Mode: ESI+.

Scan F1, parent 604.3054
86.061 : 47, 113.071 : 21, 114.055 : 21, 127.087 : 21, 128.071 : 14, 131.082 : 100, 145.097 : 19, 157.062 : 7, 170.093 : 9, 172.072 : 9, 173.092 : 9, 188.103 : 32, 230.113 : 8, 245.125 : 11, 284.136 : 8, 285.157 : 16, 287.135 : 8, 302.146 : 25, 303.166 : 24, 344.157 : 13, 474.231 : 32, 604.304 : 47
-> Low-mass fragments fit 173.092 C7H13N2O3+, 172.072 C6H10N3O3+, 157.062 C6H9N2O3+, 145.097 C6H13N2O2+, 131.082 C5H11N2O2+, 128.071 C6H10NO2+, 127.087 C6H11N2O+, 114.055 C5H8NO2+, 113.071 C5H9N2O+, 86.061 C4H8NO+. No confident formula. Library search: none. It comes off at 4.2 min.

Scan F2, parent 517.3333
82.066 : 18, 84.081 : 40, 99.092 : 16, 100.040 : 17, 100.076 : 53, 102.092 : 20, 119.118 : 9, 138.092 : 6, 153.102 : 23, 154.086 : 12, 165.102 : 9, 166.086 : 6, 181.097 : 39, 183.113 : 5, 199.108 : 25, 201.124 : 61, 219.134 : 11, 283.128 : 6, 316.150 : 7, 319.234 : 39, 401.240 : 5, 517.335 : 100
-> Tentatively abloxime / IC202C, NCCCCCN(O)C(=O)CCC(=O)NCCCCCN(O)C(=O)CCC(=O)NCCCCC=NO or a related isomer (C23H44N6O7, [M+H]+). It comes off at 4.2 min.
Assigned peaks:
82.066 C5H8N+
84.081 C5H10N+
99.092 C5H11N2+
100.040 C4H6NO2+
100.076 C5H10NO+
102.092 C5H12NO+
119.118 C5H15N2O+
138.092 C8H12NO+
153.102 C8H13N2O+
154.086 C8H12NO2+
165.102 C9H13N2O+
166.086 C9H12NO2+
181.097 C9H13N2O2+
183.113 C9H15N2O2+
199.108 C9H15N2O3+
201.124 C9H17N2O3+
219.134 C9H19N2O4+
283.128 C13H19N2O5+
316.150 C13H22N3O6+
319.234 C14H31N4O4+ (C9H14N2O3 lost)
401.240 C18H33N4O6+ (C5H12N2O lost)
517.335 precursor
Structure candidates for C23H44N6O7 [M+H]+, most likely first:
abloxime / IC202C, NCCCCCN(O)C(=O)CCC(=O)NCCCCCN(O)C(=O)CCC(=O)NCCCCC=NO 21%
other 79%

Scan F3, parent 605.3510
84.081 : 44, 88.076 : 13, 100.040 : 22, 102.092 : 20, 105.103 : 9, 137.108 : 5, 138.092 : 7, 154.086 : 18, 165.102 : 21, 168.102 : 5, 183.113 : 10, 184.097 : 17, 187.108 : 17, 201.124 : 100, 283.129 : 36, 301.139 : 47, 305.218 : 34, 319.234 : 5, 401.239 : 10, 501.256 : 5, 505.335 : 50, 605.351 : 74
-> Tentatively NCCCCN(O)C(=O)CCC(=O)NCCCCCN(O)C(=O)CCC(=O)NCCCCCN(O)C(=O)CCC(=O)O or a related isomer (C26H48N6O10, [M+H]+). Likely class: Fatty Acyls. It comes off at 4.3 min.
Assigned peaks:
84.081 C5H10N+
88.076 C4H10NO+
100.040 C4H6NO2+
102.092 C5H12NO+
105.103 C4H13N2O+
137.108 C8H13N2+
138.092 C8H12NO+
154.086 C8H12NO2+
165.102 C9H13N2O+
168.102 C9H14NO2+
183.113 C9H15N2O2+
184.097 C9H14NO3+
187.108 C8H15N2O3+
201.124 C9H17N2O3+
283.129 C13H19N2O5+
301.139 C13H21N2O6+
305.218 C13H29N4O4+
319.234 C14H31N4O4+
501.256 C22H37N4O9+ (C4H12N2O lost)
505.335 C22H45N6O7+ (C4H4O3 lost)
605.351 precursor
Structure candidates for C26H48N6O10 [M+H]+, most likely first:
NCCCCN(O)C(=O)CCC(=O)NCCCCCN(O)C(=O)CCC(=O)NCCCCCN(O)C(=O)CCC(=O)O 28%
NCCCCCN(O)C(=O)CCC(=O)NCCCCCN(O)C(=O)CCC(=O)NCCCCN(O)C(=O)CCC(=O)O 24%
NCCCCCN(O)C(=O)CCC(=O)NCCCCN(O)C(=O)CCC(=O)NCCCCCN(O)C(=O)CCC(=O)O 6%
other 42%

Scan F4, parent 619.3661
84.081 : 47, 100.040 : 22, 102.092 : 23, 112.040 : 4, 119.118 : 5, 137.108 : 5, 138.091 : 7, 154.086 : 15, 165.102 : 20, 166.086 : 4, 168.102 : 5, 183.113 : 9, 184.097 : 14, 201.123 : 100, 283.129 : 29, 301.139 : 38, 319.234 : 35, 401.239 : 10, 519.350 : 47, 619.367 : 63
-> Tentatively Desferrioxamine G1, NCCCCCN(O)C(=O)CCC(O)=NCCCCCN(O)C(=O)CCC(O)=NCCCCCN(O)C(=O)CCC(=O)O (C27H50N6O10, [M+H]+). Likely class: Fatty Acyls. It comes off at 4.4 min.
Assigned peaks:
84.081 C5H10N+
100.040 C4H6NO2+
102.092 C5H12NO+
112.040 C5H6NO2+
119.118 C5H15N2O+
137.108 C8H13N2+
138.091 C8H12NO+
154.086 C8H12NO2+
165.102 C9H13N2O+
166.086 C9H12NO2+
168.102 C9H14NO2+
183.113 C9H15N2O2+
184.097 C9H14NO3+
201.123 C9H17N2O3+
283.129 C13H19N2O5+
301.139 C13H21N2O6+
319.234 C14H31N4O4+
519.350 C23H47N6O7+ (C4H4O3 lost)
619.367 precursor
Structure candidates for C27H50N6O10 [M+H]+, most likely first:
Desferrioxamine G1, NCCCCCN(O)C(=O)CCC(O)=NCCCCCN(O)C(=O)CCC(O)=NCCCCCN(O)C(=O)CCC(=O)O 60%
other 40%

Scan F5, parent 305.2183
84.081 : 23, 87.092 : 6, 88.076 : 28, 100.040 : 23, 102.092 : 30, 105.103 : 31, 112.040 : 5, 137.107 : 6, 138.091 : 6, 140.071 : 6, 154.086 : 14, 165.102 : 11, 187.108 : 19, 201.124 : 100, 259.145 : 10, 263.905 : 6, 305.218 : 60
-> C13H29N4O4+; most likely C13H28N4O4 as [M+H]+. No structure assigned. It comes off at 4.4 min.
Assigned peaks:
84.081 C5H10N+
87.092 C4H11N2+
88.076 C4H10NO+
100.040 C4H6NO2+
102.092 C5H12NO+
105.103 C4H13N2O+
112.040 C5H6NO2+ (C8H23N3O2 lost)
137.107 C8H13N2+ (C5H16N2O4 lost)
138.091 C8H12NO+ (C5H17N3O3 lost)
140.071 C7H10NO2+ (C6H19N3O2 lost)
154.086 C8H12NO2+ (C5H17N3O2 lost)
165.102 C9H13N2O+ (C4H16N2O3 lost)
187.108 C8H15N2O3+ (C5H14N2O lost)
201.124 C9H17N2O3+ (C4H12N2O lost)
305.218 precursor
Structure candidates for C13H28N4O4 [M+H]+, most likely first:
NCCCCN(O)C(=O)CCC(=O)NCCCCCNO (in silico) 13%
NCCCCCN(O)C(=O)CCC(=O)NCCCCNO (in silico) 7%
other 80%

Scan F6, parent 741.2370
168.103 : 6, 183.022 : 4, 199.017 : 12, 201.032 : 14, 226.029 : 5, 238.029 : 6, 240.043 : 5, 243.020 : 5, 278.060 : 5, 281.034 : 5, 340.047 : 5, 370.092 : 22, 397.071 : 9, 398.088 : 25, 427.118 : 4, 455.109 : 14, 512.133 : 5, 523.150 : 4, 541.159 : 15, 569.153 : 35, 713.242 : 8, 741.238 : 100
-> Mass differences fit CO to 713.242. Low-mass fragments fit 168.103 C9H14NO2+. No confident formula. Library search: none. It comes off at 4.4 min.

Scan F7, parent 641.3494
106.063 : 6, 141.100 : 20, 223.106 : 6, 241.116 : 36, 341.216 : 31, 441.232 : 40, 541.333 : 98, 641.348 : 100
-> Tentatively Desferrioxamine G1, NCCCCCN(O)C(=O)CCC(O)=NCCCCCN(O)C(=O)CCC(O)=NCCCCCN(O)C(=O)CCC(=O)O or a related isomer (C27H50N6O10, [M+Na]+). Likely class: Fatty Acyls. It comes off at 4.4 min.
Assigned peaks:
106.063 C5H9NNa+
141.100 C5H14N2NaO+
223.106 C9H16N2NaO3+
241.116 C9H18N2NaO4+
541.333 C23H46N6NaO7+ (C4H4O3 lost)
641.348 precursor
Structure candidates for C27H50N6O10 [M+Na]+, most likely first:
Desferrioxamine G1, NCCCCCN(O)C(=O)CCC(O)=NCCCCCN(O)C(=O)CCC(O)=NCCCCCN(O)C(=O)CCC(=O)O 39%
other 61%

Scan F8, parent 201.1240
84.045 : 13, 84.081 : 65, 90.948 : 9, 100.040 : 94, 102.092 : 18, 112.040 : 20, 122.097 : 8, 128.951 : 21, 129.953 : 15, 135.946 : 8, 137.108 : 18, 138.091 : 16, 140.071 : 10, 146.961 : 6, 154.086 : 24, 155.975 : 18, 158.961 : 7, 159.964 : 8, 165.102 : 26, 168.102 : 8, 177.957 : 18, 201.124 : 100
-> Tentatively 1-[5-(hydroxyamino)pentyl]pyrrolidine-2,5-dione, O=C1CCC(=O)N1CCCCCNO (C9H16N2O3, [M+H]+). It comes off at 4.4 min.
Assigned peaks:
84.045 C4H6NO+ (C5H11NO2 lost)
84.081 C5H10N+ (C4H7NO3 lost)
100.040 C4H6NO2+ (C5H11NO lost)
102.092 C5H12NO+ (C4H5NO2 lost)
112.040 C5H6NO2+ (C4H11NO lost)
122.097 C8H12N+ (CH5NO3 lost)
137.108 C8H13N2+ (CH2O2 + H2O lost)
138.091 C8H12NO+ (CH5NO2 lost)
140.071 C7H10NO2+ (C2H7NO lost)
154.086 C8H12NO2+ (CH5NO lost)
165.102 C9H13N2O+ (2 H2O lost)
201.124 precursor
Structure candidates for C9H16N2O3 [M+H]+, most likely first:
1-[5-(hydroxyamino)pentyl]pyrrolidine-2,5-dione, O=C1CCC(=O)N1CCCCCNO 68%
other 32%

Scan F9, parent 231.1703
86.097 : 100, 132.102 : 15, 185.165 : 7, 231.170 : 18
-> Tentatively H-Ile-Val-OH, CCC(C)C(N)C(=O)NC(C(=O)O)C(C)C or a related isomer (C11H22N2O3, [M+H]+). It comes off at 4.5 min.
Assigned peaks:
86.097 C5H12N+ (C6H11NO3 lost)
132.102 C6H14NO2+ (C5H9NO lost)
185.165 C10H21N2O+ (CH2O2 lost)
231.170 precursor
Structure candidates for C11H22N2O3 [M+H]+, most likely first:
H-Ile-Val-OH, CCC(C)C(N)C(=O)NC(C(=O)O)C(C)C 42%
Leucylvaline, CC(C)CC(N)C(=O)NC(C(=O)O)C(C)C 6%
other 52%

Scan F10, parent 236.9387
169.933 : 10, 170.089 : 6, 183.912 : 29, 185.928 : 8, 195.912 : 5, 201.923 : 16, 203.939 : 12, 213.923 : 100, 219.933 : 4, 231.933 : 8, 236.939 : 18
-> Likely inorganic or metal-containing ion. It comes off at 4.6 min.

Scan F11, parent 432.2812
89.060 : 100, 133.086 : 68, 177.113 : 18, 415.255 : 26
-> Likely Nonaethylene glycol, OCCOCCOCCOCCOCCOCCOCCOCCOCCO (C18H38O10, [M+NH4]+). Likely class: Organooxygen compounds. It comes off at 4.7 min.
Assigned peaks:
89.060 C4H9O2+ (piece *CCOCCO)
133.086 C6H13O3+ (piece *CCOCCOCCO)
177.113 C8H17O4+ (piece *CCOCCOCCOCCO)
415.255 C18H39O10+ (NH3 lost)
Structure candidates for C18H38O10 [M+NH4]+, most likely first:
Nonaethylene glycol, OCCOCCOCCOCCOCCOCCOCCOCCOCCO 77%
other 23%

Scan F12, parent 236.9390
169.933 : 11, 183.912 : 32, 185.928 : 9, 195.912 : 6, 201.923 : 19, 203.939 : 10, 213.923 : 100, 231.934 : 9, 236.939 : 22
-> Likely inorganic or metal-containing ion. It comes off at 5.0 min.

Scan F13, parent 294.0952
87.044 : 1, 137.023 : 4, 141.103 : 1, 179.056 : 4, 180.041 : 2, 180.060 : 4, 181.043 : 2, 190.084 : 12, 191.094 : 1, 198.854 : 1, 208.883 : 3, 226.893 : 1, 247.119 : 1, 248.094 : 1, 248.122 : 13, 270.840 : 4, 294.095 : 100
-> Ion formula C12H17NNaO6+; adduct and structure open. This ion alone may not settle the call. It comes off at 5.6 min.

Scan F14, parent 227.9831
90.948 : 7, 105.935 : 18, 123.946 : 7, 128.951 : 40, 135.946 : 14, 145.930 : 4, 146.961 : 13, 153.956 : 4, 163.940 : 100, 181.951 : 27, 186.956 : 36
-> Likely inorganic or metal-containing ion. It comes off at 5.8 min.

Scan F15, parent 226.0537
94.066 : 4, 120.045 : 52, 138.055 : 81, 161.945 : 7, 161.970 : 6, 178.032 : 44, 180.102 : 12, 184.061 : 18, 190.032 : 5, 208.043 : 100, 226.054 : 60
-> C10H12NO3S+; most likely C10H11NO3S as [M+H]+. No structure assigned. This scan alone may not settle the call. It comes off at 5.8 min.
Assigned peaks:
94.066 C6H8N+ (C4H4O3S lost)
120.045 C7H6NO+ (C3H6O2S lost)
138.055 C7H8NO2+ (C3H4OS lost)
178.032 C9H8NOS+ (CH4O2 lost)
190.032 C10H8NOS+ (2 H2O lost)
208.043 C10H10NO2S+ (H2O lost)
226.054 precursor

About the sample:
MS platform: Q Exactive
Sample metadata: run type: standard; material: siderophore standard mixture; dose: 100 uM iron
Study: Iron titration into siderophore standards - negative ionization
